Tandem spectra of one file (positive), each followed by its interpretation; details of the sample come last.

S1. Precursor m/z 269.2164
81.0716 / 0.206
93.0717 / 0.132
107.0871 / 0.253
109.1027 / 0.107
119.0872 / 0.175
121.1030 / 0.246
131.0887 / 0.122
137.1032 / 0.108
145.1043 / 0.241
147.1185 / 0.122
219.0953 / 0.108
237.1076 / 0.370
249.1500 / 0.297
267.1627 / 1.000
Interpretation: Not annotated. RT 5.1 min.

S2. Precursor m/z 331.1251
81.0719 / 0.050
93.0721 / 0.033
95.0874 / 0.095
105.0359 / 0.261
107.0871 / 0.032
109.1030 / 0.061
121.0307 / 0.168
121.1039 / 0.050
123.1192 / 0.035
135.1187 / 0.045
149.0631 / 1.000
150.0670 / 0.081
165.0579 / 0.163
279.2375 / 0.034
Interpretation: Low-mass fragments fit 109.1030 C8H13+, 95.0874 C7H11+. RT 5.1 min.

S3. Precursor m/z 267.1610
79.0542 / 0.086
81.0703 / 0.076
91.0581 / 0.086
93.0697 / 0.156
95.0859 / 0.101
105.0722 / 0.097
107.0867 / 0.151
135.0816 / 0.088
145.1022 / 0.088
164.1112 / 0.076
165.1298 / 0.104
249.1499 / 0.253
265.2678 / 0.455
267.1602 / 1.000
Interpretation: Tentative composition C15H23O4+. (p = 0.80). RT 5.5 min.
Structure candidates for C15H22O4 [M+H]+, most likely first: CC1=COC2OC3(C)CCC4C(C)CCC1C24OO3 0.21; something else 0.79
Fragment ions: 267.1602 C15H23O4+ (precursor); 249.1499 C15H21O3+; 145.1022 C11H13+; 135.0816 C9H11O+; 107.0867 C8H11+; 95.0859 C7H11+; 93.0697 C7H9+; 81.0703 C6H9+; 79.0542 C6H7+

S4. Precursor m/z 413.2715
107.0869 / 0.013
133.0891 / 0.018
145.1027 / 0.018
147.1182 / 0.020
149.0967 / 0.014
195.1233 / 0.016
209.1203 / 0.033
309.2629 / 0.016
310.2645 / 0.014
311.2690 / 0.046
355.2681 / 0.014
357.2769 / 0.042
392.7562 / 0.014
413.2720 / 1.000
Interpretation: Likely 12-Ketolithocholic acid, CC(CCC(=O)O)C1CCC2C3CCC4CC(O)CCC4(C)C3CC(=O)C12C or a close isomer (C24H38O4, [M+Na]+). A better scan would help confirm this. (p = 0.73). RT 5.6 min.
Structure candidates for C24H38O4 [M+Na]+, most likely first: 12-Ketolithocholic acid, CC(CCC(=O)O)C1CCC2C3CCC4CC(O)CCC4(C)C3CC(=O)C12C 0.39; 3a,7k-chenodeoxy-cholic-acid, CC(CCC(=O)O)C1CCC2C3C(=O)CC4CC(O)CCC4(C)C3CCC12C 0.08; 7beta-Hydroxy-12-oxo-5beta-cholan-24-oic Acid, CC(CCC(=O)O)C1CCC2C3C(O)CC4CCCCC4(C)C3CC(=O)C12C 0.03; something else 0.50
Fragment ions: 149.0967 C10H13O+; 147.1182 C11H15+; 145.1027 C11H13+; 107.0869 C8H11+

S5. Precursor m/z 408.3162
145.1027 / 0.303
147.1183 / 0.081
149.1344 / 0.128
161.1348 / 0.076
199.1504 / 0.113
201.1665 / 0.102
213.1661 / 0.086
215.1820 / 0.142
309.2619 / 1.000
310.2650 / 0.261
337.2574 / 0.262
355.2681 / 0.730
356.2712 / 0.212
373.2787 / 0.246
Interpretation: Ion formula C24H42NO4+; adduct and structure open. Class: Steroids and steroid derivatives. (p = 1.00). RT 5.6 min.
Fragment ions: 373.2787 C24H37O3+; 215.1820 C16H23+; 213.1661 C16H21+; 201.1665 C15H21+; 199.1504 C15H19+; 149.1344 C11H17+; 147.1183 C11H15+; 145.1027 C11H13+

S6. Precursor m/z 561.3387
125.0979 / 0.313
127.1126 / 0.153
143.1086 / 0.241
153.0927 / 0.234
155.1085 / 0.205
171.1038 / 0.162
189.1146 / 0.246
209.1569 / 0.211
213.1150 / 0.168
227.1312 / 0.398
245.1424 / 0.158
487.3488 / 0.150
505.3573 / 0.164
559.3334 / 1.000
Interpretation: Low-mass fragments fit 155.1085 C9H15O2+, 143.1086 C8H15O2+, 125.0979 C8H13O+. RT 5.5 min.

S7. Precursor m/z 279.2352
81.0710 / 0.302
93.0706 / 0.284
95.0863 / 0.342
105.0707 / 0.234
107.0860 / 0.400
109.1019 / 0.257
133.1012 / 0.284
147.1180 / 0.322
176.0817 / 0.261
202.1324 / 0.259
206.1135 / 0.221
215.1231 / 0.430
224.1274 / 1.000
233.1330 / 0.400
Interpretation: Tentative composition C18H31O2+. Some main peaks are unassigned, so the spectrum may be mixed. RT 5.6 min.

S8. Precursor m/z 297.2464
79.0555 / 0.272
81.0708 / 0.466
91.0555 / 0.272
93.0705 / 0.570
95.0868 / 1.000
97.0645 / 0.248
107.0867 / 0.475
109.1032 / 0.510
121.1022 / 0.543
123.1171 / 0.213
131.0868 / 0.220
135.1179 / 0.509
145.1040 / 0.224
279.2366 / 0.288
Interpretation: A weak lead: FA 18:1;O2, C18H34O4, [M+H-H2O]+. (p = 0.52). RT 5.5 min.
Fragment ions: 135.1179 C10H15+; 131.0868 C10H11+; 123.1171 C9H15+; 121.1022 C9H13+; 109.1032 C8H13+; 107.0867 C8H11+; 97.0645 C6H9O+; 95.0868 C7H11+; 93.0705 C7H9+; 91.0555 C7H7+; 81.0708 C6H9+; 79.0555 C6H7+

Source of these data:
Organism: Homo sapiens
MS platform: impact
Run details: method: C18 RP-UHPLC, positive mode, Bruker Maxis Impact; material: Stool
Title: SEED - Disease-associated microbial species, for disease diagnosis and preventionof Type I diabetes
